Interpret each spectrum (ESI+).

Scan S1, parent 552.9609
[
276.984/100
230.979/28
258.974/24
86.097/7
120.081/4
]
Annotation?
Reads as inorganic or metal-containing ion. Observed at 302 s.

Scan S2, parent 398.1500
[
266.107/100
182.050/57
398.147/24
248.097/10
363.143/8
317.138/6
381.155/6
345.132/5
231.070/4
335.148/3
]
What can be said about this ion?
Tentatively 2-Methylthioribosyl-trans-zeatin, CSc1nc(NCC=C(C)CO)c2ncn(C3OC(CO)C(O)C3O)c2n1 or a related isomer (C16H23N5O5S, [M+H]+). Observed at 304 s.
Chance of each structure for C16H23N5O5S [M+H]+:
- 2-Methylthioribosyl-trans-zeatin, CSc1nc(NCC=C(C)CO)c2ncn(C3OC(CO)C(O)C3O)c2n1, p=0.27
- none of these, p=0.73
Annotated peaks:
- 398.147 = precursor
- 266.107 = C11H16N5OS+
- 248.097 = C11H14N5S+
- 182.050 = C6H8N5S+

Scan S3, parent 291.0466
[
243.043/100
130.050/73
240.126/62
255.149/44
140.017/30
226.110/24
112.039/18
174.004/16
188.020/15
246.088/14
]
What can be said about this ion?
Ion formula probably C10H15N2O4S2+. This scan alone may not settle the call. Observed at 304 s.
Annotated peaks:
- 243.043 = C9H11N2O4S+ loss of CH4S
- 188.020 = C7H10NOS2+
- 174.004 = C6H8NOS2+
- 140.017 = C6H6NOS+
- 130.050 = C5H8NO3+
- 112.039 = C5H6NO2+

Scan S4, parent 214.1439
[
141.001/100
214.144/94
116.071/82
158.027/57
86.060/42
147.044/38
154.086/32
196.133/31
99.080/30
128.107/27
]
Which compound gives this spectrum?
C11H20NO3+; most likely C11H19NO3 as [M+H]+. No structure assigned. Observed at 306 s.
Annotated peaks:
- 214.144 = precursor
- 196.133 = C11H18NO2+ loss of H2O
- 154.086 = C8H12NO2+ loss of C3H8O
- 128.107 = C7H14NO+ loss of C4H6O2
- 116.071 = C5H10NO2+ loss of C6H10O
- 99.080 = C6H11O+
- 86.060 = C4H8NO+

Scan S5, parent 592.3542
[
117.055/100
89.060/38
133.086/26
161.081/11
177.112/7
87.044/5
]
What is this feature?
Likely COC(=O)COCCOCCOCCOCCOCCOCCOCCOCCOCCOCCOCCO (C25H50O14, [M+NH4]+). Observed at 306 s.
Chance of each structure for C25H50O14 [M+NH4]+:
- COC(=O)COCCOCCOCCOCCOCCOCCOCCOCCOCCOCCOCCO, p=0.74
- none of these, p=0.26
Annotated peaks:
- 177.112 = C8H17O4+ (piece *CCOCCOCCOCCO)
- 161.081 = C7H13O4+
- 133.086 = C6H13O3+ (piece *CCOCCOCCO)
- 117.055 = C5H9O3+
- 89.060 = C4H9O2+ (piece *CCOCCO)
- 87.044 = C4H7O2+

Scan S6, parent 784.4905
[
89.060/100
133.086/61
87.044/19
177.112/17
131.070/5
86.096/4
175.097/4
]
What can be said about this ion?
Likely HO-PEG17-OH, OCCOCCOCCOCCOCCOCCOCCOCCOCCOCCOCCOCCOCCOCCOCCOCCOCCO (C34H70O18, [M+NH4]+). Likely class: Organooxygen compounds. Observed at 306 s.
Chance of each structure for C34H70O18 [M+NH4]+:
- HO-PEG17-OH, OCCOCCOCCOCCOCCOCCOCCOCCOCCOCCOCCOCCOCCOCCOCCOCCOCCO, p=0.87
- none of these, p=0.13
Annotated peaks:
- 177.112 = C8H17O4+ (piece *CCOCCOCCOCCO)
- 133.086 = C6H13O3+ (piece *CCOCCOCCO)
- 131.070 = C6H11O3+
- 89.060 = C4H9O2+ (piece *CCOCCO)
- 87.044 = C4H7O2+

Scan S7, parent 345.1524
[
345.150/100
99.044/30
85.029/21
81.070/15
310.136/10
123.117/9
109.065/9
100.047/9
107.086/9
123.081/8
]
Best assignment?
By mass alone: 123.117 C9H15+, 123.081 C8H11O+, 109.065 C7H9O+, 107.086 C8H11+, 99.044 C5H7O2+, 85.029 C4H5O2+, 81.070 C6H9+. No confident formula. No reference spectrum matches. Observed at 307 s.

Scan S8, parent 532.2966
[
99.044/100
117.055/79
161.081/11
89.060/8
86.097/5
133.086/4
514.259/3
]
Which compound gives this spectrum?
Tentatively O=C(O)CCOCCOCCOCCOCCOCCOCCOCCOCCOCCC(=O)O or a related isomer (C22H42O13, [M+NH4]+). Observed at 308 s.
Chance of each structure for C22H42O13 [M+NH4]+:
- O=C(O)CCOCCOCCOCCOCCOCCOCCOCCOCCOCCC(=O)O, p=0.38
- O=C(CCOCCC(=O)OCCOCCOCCOCCO)OCCOCCOCCOCCO (in silico), p=0.05
- none of these, p=0.57
Annotated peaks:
- 161.081 = C7H13O4+
- 133.086 = C6H13O3+
- 117.055 = C5H9O3+
- 99.044 = C5H7O2+
- 89.060 = C4H9O2+

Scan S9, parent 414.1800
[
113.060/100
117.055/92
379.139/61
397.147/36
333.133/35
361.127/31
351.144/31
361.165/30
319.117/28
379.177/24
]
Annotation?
Reads as metal adduct ion. Observed at 309 s.

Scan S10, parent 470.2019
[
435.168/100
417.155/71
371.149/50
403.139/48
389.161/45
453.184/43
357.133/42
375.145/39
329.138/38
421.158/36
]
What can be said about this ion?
Composition C22H32NO10+; not identified further. Observed at 309 s.
Annotated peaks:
- 417.155 = C22H25O8+ loss of 2 H2O + NH3
- 403.139 = C21H23O8+ loss of CH9NO2
- 375.145 = C20H23O7+ loss of C2H9NO3
- 371.149 = C21H23O6+ loss of CH9NO4
- 357.133 = C20H21O6+
- 329.138 = C19H21O5+

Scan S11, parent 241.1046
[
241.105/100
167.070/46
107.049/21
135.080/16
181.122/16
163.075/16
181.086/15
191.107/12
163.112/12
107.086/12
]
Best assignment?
C10H18NaO5+; most likely C10H18O5 as [M+Na]+. No structure assigned. Observed at 311 s.
Annotated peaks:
- 241.105 = precursor
- 181.086 = C10H13O3+ loss of H5NaO2
- 167.070 = C9H11O3+ loss of CH7NaO2
- 163.075 = C10H11O2+ loss of H7NaO3
- 135.080 = C9H11O+
- 107.086 = C8H11+
- 107.049 = C7H7O+

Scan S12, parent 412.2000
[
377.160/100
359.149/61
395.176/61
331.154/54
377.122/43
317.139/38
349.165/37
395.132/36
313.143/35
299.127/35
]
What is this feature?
No confident formula. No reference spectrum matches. Observed at 312 s.

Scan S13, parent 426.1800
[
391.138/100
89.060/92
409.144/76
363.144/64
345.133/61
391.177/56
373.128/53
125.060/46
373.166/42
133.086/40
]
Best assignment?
By mass alone: 133.086 C6H13O3+, 125.060 C7H9O2+, 89.060 C4H9O2+. No confident formula. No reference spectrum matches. Observed at 312 s.

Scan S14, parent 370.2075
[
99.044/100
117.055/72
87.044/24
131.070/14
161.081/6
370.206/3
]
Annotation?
Tentatively COC(=O)CCOCCOCCOCCOCCOCCC(=O)O or a related isomer (C15H28O9, [M+NH4]+). Likely class: Carboxylic acids and derivatives. Observed at 312 s.
Chance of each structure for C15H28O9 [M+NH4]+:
- COC(=O)CCOCCOCCOCCOCCOCCC(=O)O, p=0.36
- COC(=O)CCOCCOCCOCCOCCOCC(=O)OC, p=0.16
- none of these, p=0.48
Annotated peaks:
- 370.206 = precursor
- 161.081 = C7H13O4+
- 131.070 = C6H11O3+
- 117.055 = C5H9O3+
- 99.044 = C5H7O2+
- 87.044 = C4H7O2+

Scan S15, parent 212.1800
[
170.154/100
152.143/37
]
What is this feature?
No confident formula. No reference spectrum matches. Observed at 312 s.

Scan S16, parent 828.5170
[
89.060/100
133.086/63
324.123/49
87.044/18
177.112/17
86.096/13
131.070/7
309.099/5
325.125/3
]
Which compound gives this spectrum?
Ion formula probably C36H78NO19+. Observed at 313 s.
Annotated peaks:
- 324.123 = C19H18NO4+
- 177.112 = C8H17O4+
- 133.086 = C6H13O3+
- 131.070 = C6H11O3+
- 89.060 = C4H9O2+
- 87.044 = C4H7O2+

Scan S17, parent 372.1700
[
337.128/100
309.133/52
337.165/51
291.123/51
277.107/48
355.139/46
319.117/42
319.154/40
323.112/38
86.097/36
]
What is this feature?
Reads as calcium adduct ion (CaC16H30NO6+). Observed at 314 s.

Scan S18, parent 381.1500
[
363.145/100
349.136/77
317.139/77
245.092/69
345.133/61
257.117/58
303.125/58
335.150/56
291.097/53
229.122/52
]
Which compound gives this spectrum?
Reads as calcium adduct ion (CaC14H31NO6S+). Observed at 315 s.

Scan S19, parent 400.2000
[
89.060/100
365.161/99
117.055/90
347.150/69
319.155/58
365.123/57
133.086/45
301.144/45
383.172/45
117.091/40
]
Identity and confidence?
By mass alone: 133.086 C6H13O3+, 117.091 C6H13O2+, 117.055 C5H9O3+, 89.060 C4H9O2+. No confident formula. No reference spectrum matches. Observed at 317 s.

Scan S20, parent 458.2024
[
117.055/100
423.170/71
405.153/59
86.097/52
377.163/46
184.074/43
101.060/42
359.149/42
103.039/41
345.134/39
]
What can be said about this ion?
By mass alone: 117.055 C5H9O3+, 103.039 C4H7O3+, 101.060 C5H9O2+, 86.097 C5H12N+. No confident formula. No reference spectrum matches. Observed at 317 s.

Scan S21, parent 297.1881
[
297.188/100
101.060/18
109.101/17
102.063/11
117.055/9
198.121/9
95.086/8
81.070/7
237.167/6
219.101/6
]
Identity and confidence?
Neutral losses: C2H4O2 to 237.167. By mass alone: 109.101 C8H13+, 101.060 C5H9O2+, 95.086 C7H11+, 81.070 C6H9+. No confident formula. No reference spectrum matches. Observed at 318 s.

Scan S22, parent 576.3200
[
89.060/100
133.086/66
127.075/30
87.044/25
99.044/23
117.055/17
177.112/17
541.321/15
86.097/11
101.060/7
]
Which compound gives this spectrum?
C24H50NO14+; most likely C24H46O14 as [M+NH4]+. No structure assigned. Observed at 319 s.
Chance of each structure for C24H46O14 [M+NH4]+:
- O=C(O)CCOCCOCCOCCOCCOCCOCCOCCOCCOCCOCCC(=O)O, p=0.37
- none of these, p=0.63
Annotated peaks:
- 177.112 = C8H17O4+
- 133.086 = C6H13O3+
- 127.075 = C7H11O2+
- 117.055 = C5H9O3+
- 101.060 = C5H9O2+
- 99.044 = C5H7O2+
- 89.060 = C4H9O2+
- 87.044 = C4H7O2+

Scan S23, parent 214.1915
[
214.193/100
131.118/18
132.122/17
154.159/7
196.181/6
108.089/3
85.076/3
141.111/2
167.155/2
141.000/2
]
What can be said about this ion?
Neutral losses: H2O to 196.181. By mass alone: 167.155 C10H19N2+, 154.159 C10H20N+, 131.118 C6H15N2O+, 85.076 C4H9N2+. No confident formula. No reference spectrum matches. Observed at 320 s.

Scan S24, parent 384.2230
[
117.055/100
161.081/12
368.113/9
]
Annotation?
C16H34NO9+; most likely C16H30O9 as [M+NH4]+. No structure assigned. This scan alone may not settle the call. Observed at 320 s.
Annotated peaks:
- 161.081 = C7H13O4+
- 117.055 = C5H9O3+

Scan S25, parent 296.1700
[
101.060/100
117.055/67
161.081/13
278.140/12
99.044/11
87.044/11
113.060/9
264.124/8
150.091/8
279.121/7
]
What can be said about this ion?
C12H26NO7+; most likely C12H22O7 as [M+NH4]+. No structure assigned. This scan alone may not settle the call. Observed at 321 s.
Annotated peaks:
- 161.081 = C7H13O4+
- 150.091 = C9H12NO+
- 117.055 = C5H9O3+
- 113.060 = C6H9O2+
- 101.060 = C5H9O2+
- 99.044 = C5H7O2+
- 87.044 = C4H7O2+

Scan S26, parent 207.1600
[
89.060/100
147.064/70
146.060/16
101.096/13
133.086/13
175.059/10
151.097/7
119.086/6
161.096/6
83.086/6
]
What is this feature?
Tentatively Triethylene glycol monobutyl ether, CCCCOCCOCCOCCO or a related isomer (C10H22O4, [M+H]+). Observed at 322 s.
Chance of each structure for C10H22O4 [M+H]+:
- Triethylene glycol monobutyl ether, CCCCOCCOCCOCCO, p=0.13
- none of these, p=0.87
Annotated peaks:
- 151.097 = C6H15O4+ loss of C4H8
- 133.086 = C6H13O3+ loss of C4H10O
- 119.086 = C9H11+ loss of CH12O4
- 101.096 = C6H13O+
- 89.060 = C4H9O2+
- 83.086 = C6H11+

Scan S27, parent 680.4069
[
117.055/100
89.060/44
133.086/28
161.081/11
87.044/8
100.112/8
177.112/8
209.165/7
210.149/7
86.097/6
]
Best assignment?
Tentatively COC(=O)COCCOCCOCCOCCOCCOCCOCCOCCOCCOCCOCCOCCOCCO (C29H58O16, [M+NH4]+). Observed at 323 s.
Chance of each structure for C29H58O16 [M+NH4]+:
- COC(=O)COCCOCCOCCOCCOCCOCCOCCOCCOCCOCCOCCOCCOCCO, p=0.67
- O=C(O)CCOCCOCCOCCOCCOCCOCCOCCOCCOCCOCCOCCOCCOCCO, p=0.03
- none of these, p=0.30
Annotated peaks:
- 210.149 = C12H20NO2+
- 177.112 = C8H17O4+
- 161.081 = C7H13O4+
- 133.086 = C6H13O3+
- 117.055 = C5H9O3+
- 89.060 = C4H9O2+
- 87.044 = C4H7O2+

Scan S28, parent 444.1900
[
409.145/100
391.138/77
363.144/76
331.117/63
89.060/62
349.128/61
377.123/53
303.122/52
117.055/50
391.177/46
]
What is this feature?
By mass alone: 117.055 C5H9O3+, 89.060 C4H9O2+. No confident formula. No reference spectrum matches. Observed at 324 s.

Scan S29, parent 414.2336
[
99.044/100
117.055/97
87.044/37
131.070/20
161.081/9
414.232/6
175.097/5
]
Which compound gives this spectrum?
Tentatively COC(=O)CCOCCOCCOCCOCCOCCOCC(=O)OC or a related isomer (C17H32O10, [M+NH4]+). Likely class: Carboxylic acids and derivatives. Observed at 326 s.
Chance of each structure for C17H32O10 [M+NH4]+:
- COC(=O)CCOCCOCCOCCOCCOCCOCCC(=O)O, p=0.22
- COC(=O)CCOCCOCCOCCOCCOCCOCC(=O)OC, p=0.10
- none of these, p=0.68
Annotated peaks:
- 414.232 = precursor
- 175.097 = C8H15O4+
- 161.081 = C7H13O4+
- 131.070 = C6H11O3+
- 117.055 = C5H9O3+
- 99.044 = C5H7O2+
- 87.044 = C4H7O2+

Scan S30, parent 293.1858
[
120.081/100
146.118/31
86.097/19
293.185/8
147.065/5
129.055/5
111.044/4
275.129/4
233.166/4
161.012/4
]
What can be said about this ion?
Tentatively COC(=O)C(CC(C)C)NC(=O)C(N)Cc1ccccc1 or a related isomer (C16H24N2O3, [M+H]+). Observed at 327 s.
Chance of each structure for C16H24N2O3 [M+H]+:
- COC(=O)C(CC(C)C)NC(=O)C(N)Cc1ccccc1, p=0.36
- none of these, p=0.64
Annotated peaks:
- 293.185 = precursor
- 146.118 = C7H16NO2+
- 129.055 = C6H9O3+
- 120.081 = C8H10N+
- 111.044 = C6H7O2+
- 86.097 = C5H12N+

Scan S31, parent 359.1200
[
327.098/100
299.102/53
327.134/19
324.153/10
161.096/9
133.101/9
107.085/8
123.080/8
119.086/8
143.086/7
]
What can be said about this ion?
By mass alone: 143.086 C11H11+, 133.101 C10H13+, 123.080 C8H11O+, 119.086 C9H11+, 107.085 C8H11+. No confident formula. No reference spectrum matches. Observed at 328 s.

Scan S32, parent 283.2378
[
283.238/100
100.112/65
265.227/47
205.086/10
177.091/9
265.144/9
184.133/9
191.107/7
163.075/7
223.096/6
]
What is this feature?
C16H31N2O2+; most likely C16H30N2O2 as [M+H]+. No structure assigned. This scan alone may not settle the call. Observed at 329 s.
Chance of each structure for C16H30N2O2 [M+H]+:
- 1,8-diazacyclooctadecane-9,18-dione, O=C1CCCCCCCCC(=O)NCCCCCCN1, p=0.41
- none of these, p=0.59
Annotated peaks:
- 283.238 = precursor
- 265.227 = C16H29N2O+ loss of H2O
- 184.133 = C10H18NO2+ loss of C6H13N
- 100.112 = C6H14N+

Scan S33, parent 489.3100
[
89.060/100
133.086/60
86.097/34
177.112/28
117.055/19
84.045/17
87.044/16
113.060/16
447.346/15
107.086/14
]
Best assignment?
By mass alone: 133.086 C6H13O3+, 117.055 C5H9O3+, 113.060 C6H9O2+, 107.086 C8H11+, 89.060 C4H9O2+, 87.044 C4H7O2+, 86.097 C5H12N+, 84.045 C4H6NO+. No confident formula. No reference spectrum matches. Observed at 330 s.

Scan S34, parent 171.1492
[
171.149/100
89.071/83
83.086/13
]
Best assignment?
C9H19N2O+; most likely C9H18N2O as [M+H]+. No structure assigned. Observed at 331 s.
Chance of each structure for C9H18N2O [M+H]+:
- 2-amino-N-cyclohexylpropanamide, CC(N)C(=O)NC1CCCCC1, p=0.08
- 2-(methylamino)-N-(1-methylcyclopentyl)acetamide, CNCC(=O)NC1(C)CCCC1, p=0.04
- 1-Cyclohexyl-3-ethylurea, CCNC(=O)NC1CCCCC1, p=0.04
- none of these, p=0.84
Annotated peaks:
- 171.149 = precursor
- 89.071 = C3H9N2O+ loss of C6H10
- 83.086 = C6H11+ loss of C3H8N2O

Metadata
Source given for the study: environmental samples
Acquired on: Q Exactive
Study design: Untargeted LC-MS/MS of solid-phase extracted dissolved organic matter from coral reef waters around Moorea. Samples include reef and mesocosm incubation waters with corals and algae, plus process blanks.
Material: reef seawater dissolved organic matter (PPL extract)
Setting: coral reef, Moorea
Extract: solid-phase extraction (PPL)
Study: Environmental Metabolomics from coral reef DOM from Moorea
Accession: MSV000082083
